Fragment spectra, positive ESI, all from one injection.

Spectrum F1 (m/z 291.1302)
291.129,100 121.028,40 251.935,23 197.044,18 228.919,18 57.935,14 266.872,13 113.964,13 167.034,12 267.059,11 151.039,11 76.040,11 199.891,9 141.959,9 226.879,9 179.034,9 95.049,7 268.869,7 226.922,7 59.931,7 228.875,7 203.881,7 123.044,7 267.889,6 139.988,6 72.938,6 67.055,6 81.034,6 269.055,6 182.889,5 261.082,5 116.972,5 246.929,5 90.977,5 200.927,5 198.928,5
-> Ion formula probably C20H20P+. This scan alone may not settle the call. Much of the strong signal is not assigned to this ion. It comes off at 5.7 min.

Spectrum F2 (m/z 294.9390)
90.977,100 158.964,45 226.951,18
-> Likely inorganic or metal-containing ion. It comes off at 5.6 min.

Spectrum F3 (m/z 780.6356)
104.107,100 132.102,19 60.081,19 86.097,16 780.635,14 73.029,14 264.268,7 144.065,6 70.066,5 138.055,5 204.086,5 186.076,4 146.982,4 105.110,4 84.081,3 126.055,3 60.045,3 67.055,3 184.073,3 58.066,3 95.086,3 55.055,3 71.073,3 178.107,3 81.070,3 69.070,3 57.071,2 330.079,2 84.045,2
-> Likely formula C46H86NO8 ([M]+, ion C46H86NO8+). Class: Glycerolipids. It comes off at 5.7 min.
Peaks: 60.081 C3H10N+ | 70.066 C4H8N+ | 73.029 C3H5O2+ | 86.097 C5H12N+ | 104.107 C5H14NO+ | 132.102 C6H14NO2+ | 138.055 C7H8NO2+ | 144.065 C6H10NO3+ | 186.076 C8H12NO4+ | 204.086 C8H14NO5+ | 264.268 C18H34N+ | 780.635 precursor

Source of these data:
Mass spectrometer: Q Exactive Plus
Study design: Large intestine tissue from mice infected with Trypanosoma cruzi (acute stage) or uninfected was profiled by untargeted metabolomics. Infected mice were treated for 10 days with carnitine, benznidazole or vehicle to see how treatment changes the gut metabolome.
Run type: standard
Method: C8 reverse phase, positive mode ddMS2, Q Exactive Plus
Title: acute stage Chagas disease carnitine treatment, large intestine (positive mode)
